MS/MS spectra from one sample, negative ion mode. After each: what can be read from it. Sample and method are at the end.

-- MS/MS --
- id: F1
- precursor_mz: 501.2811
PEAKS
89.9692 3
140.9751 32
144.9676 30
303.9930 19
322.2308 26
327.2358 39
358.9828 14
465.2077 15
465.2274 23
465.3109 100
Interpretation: Ion formula probably C29H41O7-. A better scan would help confirm this. Some main peaks are unassigned, so the spectrum may be mixed. Elutes at 176 s. Collision energy 30.

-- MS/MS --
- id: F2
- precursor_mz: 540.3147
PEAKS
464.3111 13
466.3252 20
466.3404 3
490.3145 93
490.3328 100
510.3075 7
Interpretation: Ranked ion formulas (unconfirmed): C32H46NO4S- (95% of fragment height). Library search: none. Elutes at 176 s. Collision energy 30.

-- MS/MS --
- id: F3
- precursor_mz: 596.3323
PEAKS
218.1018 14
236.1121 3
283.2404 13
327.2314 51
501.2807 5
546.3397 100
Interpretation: [M+Cl]- of C32H51NO7; a weak lead is LDGCC 22:6, CCC=CCC=CCC=CCC=CCC=CCC=CCCC(=O)OCC(O)COC(OCC[N+](C)(C)C)C(=O)[O-] or something close to it. (p = 0.52). Elutes at 177 s. Collision energy 30.

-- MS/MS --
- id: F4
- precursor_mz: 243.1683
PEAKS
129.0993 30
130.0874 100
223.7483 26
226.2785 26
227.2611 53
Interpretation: Ion formula C12H23N2O3-; adduct and structure open. A better scan would help confirm this. Some main peaks are unassigned, so the spectrum may be mixed. Elutes at 177 s. Collision energy 30.

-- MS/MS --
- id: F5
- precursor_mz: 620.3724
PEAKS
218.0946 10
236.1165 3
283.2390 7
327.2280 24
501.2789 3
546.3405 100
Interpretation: Ranked ion formulas (unconfirmed): C29H54N3O11- (95% of fragment height). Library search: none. Elutes at 177 s. Collision energy 30.

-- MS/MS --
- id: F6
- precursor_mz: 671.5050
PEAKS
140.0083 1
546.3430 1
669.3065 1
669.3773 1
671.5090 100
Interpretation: Ion formula probably C37H72N2O6P-. A better scan would help confirm this. Elutes at 178 s. Collision energy 30.

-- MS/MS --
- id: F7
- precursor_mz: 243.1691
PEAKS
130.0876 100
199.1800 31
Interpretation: Mass differences fit CO2 to 199.1800. Peaks explained: 199.1800 C11H23N2O-, 130.0876 C6H12NO2-. C12H23N2O3-; most likely C12H24N2O3 as [M-H]-. No structure assigned. Likely class: Carboxylic acids and derivatives. (p = 0.99). Elutes at 178 s. Collision energy 30.
Possible structures for C12H24N2O3 [M-H]- (probability): Leucylleucine, CC(C)CC(N)C(=O)NC(CC(C)C)C(=O)O 0.30 | H-Leu-Ile-OH, CCC(C)C(NC(=O)C(N)CC(C)C)C(=O)O 0.13 | H-Ile-Leu-OH, CCC(C)C(N)C(=O)NC(CC(C)C)C(=O)O 0.05 | Isoleucylisoleucine, CCC(C)C(N)C(=O)NC(C(=O)O)C(C)CC 0.04 | something else 0.48

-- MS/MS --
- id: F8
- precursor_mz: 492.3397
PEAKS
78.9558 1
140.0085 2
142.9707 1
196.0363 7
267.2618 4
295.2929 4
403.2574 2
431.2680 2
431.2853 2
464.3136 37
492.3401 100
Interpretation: A weak lead: LPE O-20:1, C25H52NO6P, [M-H]-. A better scan would help confirm this. (p = 0.50). Elutes at 178 s. Collision energy 30.

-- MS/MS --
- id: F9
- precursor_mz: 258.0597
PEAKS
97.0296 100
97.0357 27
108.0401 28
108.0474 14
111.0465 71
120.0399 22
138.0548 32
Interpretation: Ion formula C10H12NO7-; adduct and structure open. A better scan would help confirm this. Elutes at 179 s. Collision energy 30.

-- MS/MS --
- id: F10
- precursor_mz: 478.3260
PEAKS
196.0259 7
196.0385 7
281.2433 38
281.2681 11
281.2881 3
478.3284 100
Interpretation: Ion formula probably C24H49NO6P-. A better scan would help confirm this. Elutes at 180 s. Collision energy 30.

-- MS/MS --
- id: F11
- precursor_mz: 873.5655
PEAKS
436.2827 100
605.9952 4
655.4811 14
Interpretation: Likely the lipid LPE O-16:1 (C21H44NO6P, [2M-H]-). Another ion of the same compound would help confirm this. (p = 0.87). Elutes at 181 s. Collision energy 30.

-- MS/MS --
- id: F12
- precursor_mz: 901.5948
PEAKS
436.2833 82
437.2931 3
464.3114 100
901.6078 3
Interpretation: Ion formula probably C44H91N2O12P2-. Another ion of the same compound would help confirm this. (p = 0.54). Elutes at 181 s. Collision energy 30.

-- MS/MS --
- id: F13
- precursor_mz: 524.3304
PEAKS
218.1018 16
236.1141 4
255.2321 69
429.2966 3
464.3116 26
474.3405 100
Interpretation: Mass differences fit C2H4O2 to 464.3116. Ion formula C25H51NO8P-; adduct and structure open. Likely class: Glycerophospholipids. Another ion of the same compound would help confirm this. (p = 0.97). Elutes at 181 s. Collision energy 30.

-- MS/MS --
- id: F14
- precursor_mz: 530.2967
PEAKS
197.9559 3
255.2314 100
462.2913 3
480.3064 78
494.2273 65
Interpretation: Likely the lipid LPC 16:0 (C24H50NO7P, [M+Cl]-). (p = 0.80). Elutes at 182 s. Collision energy 30.

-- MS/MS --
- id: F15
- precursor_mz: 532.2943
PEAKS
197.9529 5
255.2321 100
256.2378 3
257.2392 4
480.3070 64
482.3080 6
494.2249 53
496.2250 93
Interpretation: Likely the lipid LPC 16:0 (C24H50NO7P, [M+Cl]-). The selected precursor is its M+2 isotope peak. (p = 0.73). Elutes at 182 s. Collision energy 30.

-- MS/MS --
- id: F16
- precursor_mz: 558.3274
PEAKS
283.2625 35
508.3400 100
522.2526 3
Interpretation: Ion formula C26H54ClNO7P-; adduct and structure open. Elutes at 182 s. Collision energy 30.

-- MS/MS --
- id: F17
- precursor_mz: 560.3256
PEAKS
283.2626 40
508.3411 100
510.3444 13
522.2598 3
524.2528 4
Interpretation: Ion formula probably C26H54ClNO7P-. The selected precursor is its M+2 isotope peak. Elutes at 183 s. Collision energy 30.

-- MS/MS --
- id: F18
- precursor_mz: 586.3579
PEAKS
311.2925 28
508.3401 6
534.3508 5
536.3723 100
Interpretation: Ion formula probably C28H58ClNO7P-. Elutes at 183 s. Collision energy 30.

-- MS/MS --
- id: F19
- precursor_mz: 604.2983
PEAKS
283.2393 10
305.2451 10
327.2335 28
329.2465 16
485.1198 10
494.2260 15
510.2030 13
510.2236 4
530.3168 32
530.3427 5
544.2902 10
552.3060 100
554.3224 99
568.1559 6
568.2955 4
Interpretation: A weak lead: LPC 22:6, C30H50NO7P, [M+Cl]-. The selected precursor is its M+2 isotope peak. (p = 0.67). Elutes at 183 s. Collision energy 30.

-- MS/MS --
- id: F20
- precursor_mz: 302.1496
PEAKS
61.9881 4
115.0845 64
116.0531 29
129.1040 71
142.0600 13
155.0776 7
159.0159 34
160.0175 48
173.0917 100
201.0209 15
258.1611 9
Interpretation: Likely Val-trp, CC(C)C(N)C(=O)NC(Cc1c[nH]c2ccccc12)C(=O)O or a close isomer (C16H21N3O3, [M-H]-). Likely class: Carboxylic acids and derivatives. (p = 0.79). Elutes at 184 s. Collision energy 30.
Possible structures for C16H21N3O3 [M-H]- (probability): Val-trp, CC(C)C(N)C(=O)NC(Cc1c[nH]c2ccccc12)C(=O)O 0.79 | something else 0.21

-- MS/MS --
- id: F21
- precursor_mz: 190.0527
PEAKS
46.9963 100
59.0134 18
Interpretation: Ion formula probably C7H12NO3S-. (p = 0.80). Elutes at 184 s. Collision energy 30.
Possible structures for C7H13NO3S [M-H]- (probability): N-acetyl-dl-methionine, CSCCC(NC(C)=O)C(=O)O 0.15 | N-Acetyl-dl-penicillamine, CC(=O)NC(C(=O)O)C(C)(C)S 0.05 | something else 0.80

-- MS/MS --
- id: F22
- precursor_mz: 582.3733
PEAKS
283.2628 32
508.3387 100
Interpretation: Fragment formulas: 508.3387 C25H51NO7P-, 283.2628 C18H35O2-. Likely the lipid LPC 18:0 (C26H54NO7P, [M+CH3COO]-). (p = 0.80). Elutes at 184 s. Collision energy 30.

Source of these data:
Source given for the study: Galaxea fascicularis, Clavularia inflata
Mass spectrometer: ABI Sciex 6600 TripleTOF
Preparation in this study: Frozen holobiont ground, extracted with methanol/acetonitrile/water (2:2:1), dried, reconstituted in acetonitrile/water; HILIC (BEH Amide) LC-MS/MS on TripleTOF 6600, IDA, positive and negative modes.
Material: whole coral holobiont
Time: 72 h
Method: HILIC, negative mode
Treatment: heat stress (33 °C)
Sample: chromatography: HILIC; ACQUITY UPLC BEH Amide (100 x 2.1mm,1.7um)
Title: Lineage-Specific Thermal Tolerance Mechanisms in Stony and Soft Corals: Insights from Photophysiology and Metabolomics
